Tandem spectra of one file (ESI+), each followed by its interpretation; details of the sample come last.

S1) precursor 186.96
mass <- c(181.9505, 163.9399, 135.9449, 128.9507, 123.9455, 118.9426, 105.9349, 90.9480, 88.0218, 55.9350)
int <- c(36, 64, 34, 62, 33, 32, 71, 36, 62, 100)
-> Reads as inorganic or metal-containing ion. Eluted at 195 s.

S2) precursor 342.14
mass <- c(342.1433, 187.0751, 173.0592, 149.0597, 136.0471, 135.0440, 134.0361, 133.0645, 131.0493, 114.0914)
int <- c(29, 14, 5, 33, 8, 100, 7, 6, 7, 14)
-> Fragments with one fitting formula: 133.0645 C9H9O+, 114.0914 C6H12NO+. Eluted at 195 s.

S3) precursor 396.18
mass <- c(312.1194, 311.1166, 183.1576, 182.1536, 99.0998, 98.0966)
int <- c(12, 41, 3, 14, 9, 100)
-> Fragments with one fitting formula: 98.0966 C6H12N+. Eluted at 196 s.

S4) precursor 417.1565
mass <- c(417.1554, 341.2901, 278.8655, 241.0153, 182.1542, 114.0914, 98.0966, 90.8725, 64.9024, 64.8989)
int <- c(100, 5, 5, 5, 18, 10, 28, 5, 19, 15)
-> Fragments with one fitting formula: 114.0914 C6H12NO+, 98.0966 C6H12N+. Eluted at 196 s.

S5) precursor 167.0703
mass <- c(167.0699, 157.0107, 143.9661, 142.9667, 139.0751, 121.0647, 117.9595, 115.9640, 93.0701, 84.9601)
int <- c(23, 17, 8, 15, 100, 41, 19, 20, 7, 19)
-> Fragments with one fitting formula: 121.0647 C8H9O+, 93.0701 C7H9+. Eluted at 197 s.

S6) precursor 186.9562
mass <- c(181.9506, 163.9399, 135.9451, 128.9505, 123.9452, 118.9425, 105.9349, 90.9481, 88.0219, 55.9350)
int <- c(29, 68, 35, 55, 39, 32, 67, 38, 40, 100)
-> Reads as inorganic or metal-containing ion. Eluted at 199 s.

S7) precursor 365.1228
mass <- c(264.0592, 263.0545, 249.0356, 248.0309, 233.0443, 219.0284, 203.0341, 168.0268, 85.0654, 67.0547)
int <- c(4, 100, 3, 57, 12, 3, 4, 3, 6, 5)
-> Fragments with one fitting formula: 85.0654 C5H9O+, 67.0547 C5H7+. Eluted at 199 s.

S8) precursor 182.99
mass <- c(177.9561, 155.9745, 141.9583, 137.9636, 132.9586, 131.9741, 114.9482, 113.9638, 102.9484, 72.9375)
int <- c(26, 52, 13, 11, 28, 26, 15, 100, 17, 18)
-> Reads as inorganic or metal-containing ion. Eluted at 200 s.

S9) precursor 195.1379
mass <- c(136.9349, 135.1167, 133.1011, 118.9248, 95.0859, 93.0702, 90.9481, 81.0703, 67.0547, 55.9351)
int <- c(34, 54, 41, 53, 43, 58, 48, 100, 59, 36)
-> Fragments with one fitting formula: 95.0859 C7H11+, 93.0702 C7H9+, 81.0703 C6H9+, 67.0547 C5H7+. Eluted at 201 s.

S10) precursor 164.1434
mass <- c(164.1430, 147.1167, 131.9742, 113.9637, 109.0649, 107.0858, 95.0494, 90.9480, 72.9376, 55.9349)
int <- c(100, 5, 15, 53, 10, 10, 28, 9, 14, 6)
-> Reads as inorganic or metal-containing ion. This scan alone may not settle the call. Eluted at 204 s.

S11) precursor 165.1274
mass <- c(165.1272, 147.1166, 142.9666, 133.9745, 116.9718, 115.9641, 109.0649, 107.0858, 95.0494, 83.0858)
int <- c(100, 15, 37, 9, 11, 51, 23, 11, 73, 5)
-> Fragments with one fitting formula: 147.1166 C11H15+, 109.0649 C7H9O+, 107.0858 C8H11+, 95.0494 C6H7O+, 83.0858 C6H11+. Eluted at 205 s.

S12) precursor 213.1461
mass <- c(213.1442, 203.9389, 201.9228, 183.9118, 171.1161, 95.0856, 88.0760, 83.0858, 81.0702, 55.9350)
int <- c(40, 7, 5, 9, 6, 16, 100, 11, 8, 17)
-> No annotation. Eluted at 206 s.

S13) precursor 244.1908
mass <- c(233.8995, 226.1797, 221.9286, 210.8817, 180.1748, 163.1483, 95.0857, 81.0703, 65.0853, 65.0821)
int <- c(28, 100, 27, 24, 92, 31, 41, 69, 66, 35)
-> Fragments with one fitting formula: 95.0857 C7H11+, 81.0703 C6H9+. Eluted at 207 s.

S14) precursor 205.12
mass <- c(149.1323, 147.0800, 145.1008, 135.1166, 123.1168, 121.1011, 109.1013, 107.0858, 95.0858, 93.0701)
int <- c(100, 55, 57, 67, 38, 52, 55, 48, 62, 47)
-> Fragments with one fitting formula: 149.1323 C11H17+, 145.1008 C11H13+, 123.1168 C9H15+, 109.1013 C8H13+, 107.0858 C8H11+, 95.0858 C7H11+, 93.0701 C7H9+. Eluted at 207 s.

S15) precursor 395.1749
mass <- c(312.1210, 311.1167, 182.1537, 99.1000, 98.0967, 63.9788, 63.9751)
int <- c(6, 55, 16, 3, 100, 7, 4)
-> Fragments with one fitting formula: 98.0967 C6H12N+. Eluted at 209 s.

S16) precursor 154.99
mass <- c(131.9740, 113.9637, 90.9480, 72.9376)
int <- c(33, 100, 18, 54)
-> Reads as inorganic or metal-containing ion. Eluted at 211 s.

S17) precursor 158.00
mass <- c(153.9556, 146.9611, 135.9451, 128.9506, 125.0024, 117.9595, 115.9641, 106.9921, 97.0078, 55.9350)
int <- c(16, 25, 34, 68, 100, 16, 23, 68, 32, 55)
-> Reads as inorganic or metal-containing ion. Eluted at 212 s.

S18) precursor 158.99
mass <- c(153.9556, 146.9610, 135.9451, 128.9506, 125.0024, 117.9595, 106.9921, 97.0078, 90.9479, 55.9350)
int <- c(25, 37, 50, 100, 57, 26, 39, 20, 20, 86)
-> Reads as inorganic or metal-containing ion. Eluted at 213 s.

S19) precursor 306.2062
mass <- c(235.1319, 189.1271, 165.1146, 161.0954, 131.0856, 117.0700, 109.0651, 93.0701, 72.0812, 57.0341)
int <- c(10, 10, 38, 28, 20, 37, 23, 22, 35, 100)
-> Fragments with one fitting formula: 131.0856 C10H11+, 117.0700 C9H9+, 109.0651 C7H9O+, 93.0701 C7H9+, 72.0812 C4H10N+. Eluted at 214 s.

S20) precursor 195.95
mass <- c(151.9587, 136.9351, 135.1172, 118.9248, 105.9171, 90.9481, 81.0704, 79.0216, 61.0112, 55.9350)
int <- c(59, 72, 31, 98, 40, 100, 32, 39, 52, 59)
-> Reads as iron adduct ion (FeC4H4N4S+). This scan alone may not settle the call. Eluted at 214 s.

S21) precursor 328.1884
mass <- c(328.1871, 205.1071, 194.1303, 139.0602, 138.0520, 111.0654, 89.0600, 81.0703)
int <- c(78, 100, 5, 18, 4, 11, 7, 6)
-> Fragments with one fitting formula: 89.0600 C4H9O2+, 81.0703 C6H9+. Eluted at 214 s.

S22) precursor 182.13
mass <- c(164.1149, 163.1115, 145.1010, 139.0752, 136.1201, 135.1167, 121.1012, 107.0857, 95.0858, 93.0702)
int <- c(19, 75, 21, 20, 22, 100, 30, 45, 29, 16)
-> Fragments with one fitting formula: 107.0857 C8H11+, 95.0858 C7H11+, 93.0702 C7H9+. Eluted at 222 s.

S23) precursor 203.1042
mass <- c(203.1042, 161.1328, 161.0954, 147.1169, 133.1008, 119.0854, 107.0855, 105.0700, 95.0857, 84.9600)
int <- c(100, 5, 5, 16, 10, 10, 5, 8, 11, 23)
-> Fragments with one fitting formula: 147.1169 C11H15+, 119.0854 C9H11+, 107.0855 C8H11+, 105.0700 C8H9+, 95.0857 C7H11+. Eluted at 222 s.

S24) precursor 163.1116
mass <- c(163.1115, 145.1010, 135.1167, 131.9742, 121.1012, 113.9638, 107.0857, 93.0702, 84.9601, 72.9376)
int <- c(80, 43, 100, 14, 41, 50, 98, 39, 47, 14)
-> Fragments with one fitting formula: 145.1010 C11H13+, 107.0857 C8H11+, 93.0702 C7H9+. Eluted at 222 s.

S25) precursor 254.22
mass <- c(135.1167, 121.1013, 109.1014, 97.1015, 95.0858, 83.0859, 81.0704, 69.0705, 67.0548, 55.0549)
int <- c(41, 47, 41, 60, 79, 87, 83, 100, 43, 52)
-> Unassigned. Eluted at 223 s.

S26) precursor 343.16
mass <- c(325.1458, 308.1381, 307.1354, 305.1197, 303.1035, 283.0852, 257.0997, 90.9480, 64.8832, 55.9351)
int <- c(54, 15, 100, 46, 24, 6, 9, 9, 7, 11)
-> Reads as iron adduct ion (FeC16H32N2Cl+). Eluted at 223 s.

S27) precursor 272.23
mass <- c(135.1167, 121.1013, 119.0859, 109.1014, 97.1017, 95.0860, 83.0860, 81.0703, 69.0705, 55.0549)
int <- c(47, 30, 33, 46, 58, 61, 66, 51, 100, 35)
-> Tentatively the lipid FA 16:1;O (C16H30O3, [M+H]+). What was isolated is the M+1 isotope of that ion. Eluted at 223 s.

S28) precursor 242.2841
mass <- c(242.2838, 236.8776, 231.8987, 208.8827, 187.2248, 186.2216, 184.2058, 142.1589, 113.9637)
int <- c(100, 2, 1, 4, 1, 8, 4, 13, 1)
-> Fragments with one fitting formula: 142.1589 C9H20N+. Eluted at 224 s.

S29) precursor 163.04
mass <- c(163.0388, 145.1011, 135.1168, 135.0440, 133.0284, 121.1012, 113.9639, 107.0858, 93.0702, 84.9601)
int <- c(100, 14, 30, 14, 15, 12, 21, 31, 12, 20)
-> Unassigned. Eluted at 224 s.

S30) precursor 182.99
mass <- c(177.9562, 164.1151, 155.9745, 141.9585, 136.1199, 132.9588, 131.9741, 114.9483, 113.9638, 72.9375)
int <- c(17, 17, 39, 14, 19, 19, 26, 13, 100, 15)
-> Reads as inorganic or metal-containing ion. Eluted at 226 s.

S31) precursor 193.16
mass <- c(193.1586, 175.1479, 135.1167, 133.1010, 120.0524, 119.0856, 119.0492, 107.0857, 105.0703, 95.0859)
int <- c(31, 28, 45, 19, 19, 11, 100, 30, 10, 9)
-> Fragments with one fitting formula: 119.0856 C9H11+, 107.0857 C8H11+, 105.0703 C8H9+, 95.0859 C7H11+. Eluted at 228 s.

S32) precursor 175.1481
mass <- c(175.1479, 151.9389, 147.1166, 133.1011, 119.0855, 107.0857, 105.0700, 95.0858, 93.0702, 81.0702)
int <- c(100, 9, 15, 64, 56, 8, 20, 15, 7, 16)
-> Fragments with one fitting formula: 147.1166 C11H15+, 119.0855 C9H11+, 107.0857 C8H11+, 105.0700 C8H9+, 95.0858 C7H11+, 93.0702 C7H9+, 81.0702 C6H9+. Eluted at 229 s.

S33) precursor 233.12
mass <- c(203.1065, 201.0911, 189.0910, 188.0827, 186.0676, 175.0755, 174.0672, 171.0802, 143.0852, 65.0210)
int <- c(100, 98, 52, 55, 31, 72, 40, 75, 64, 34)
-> Not annotated. Eluted at 229 s.

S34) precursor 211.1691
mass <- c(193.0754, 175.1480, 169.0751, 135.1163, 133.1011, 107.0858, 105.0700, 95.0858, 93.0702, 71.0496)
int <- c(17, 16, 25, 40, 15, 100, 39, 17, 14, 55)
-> Fragments with one fitting formula: 107.0858 C8H11+, 95.0858 C7H11+, 93.0702 C7H9+, 71.0496 C4H7O+. Eluted at 229 s.

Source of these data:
Species: Euphorbiaceae
Instrument: Q-Exactive Plus
Preparation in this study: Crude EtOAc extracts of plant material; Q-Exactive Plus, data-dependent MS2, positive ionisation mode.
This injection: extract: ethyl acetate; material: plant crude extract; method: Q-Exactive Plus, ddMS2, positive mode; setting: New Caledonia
Study: New Caledonian Euphorbiaceae part1
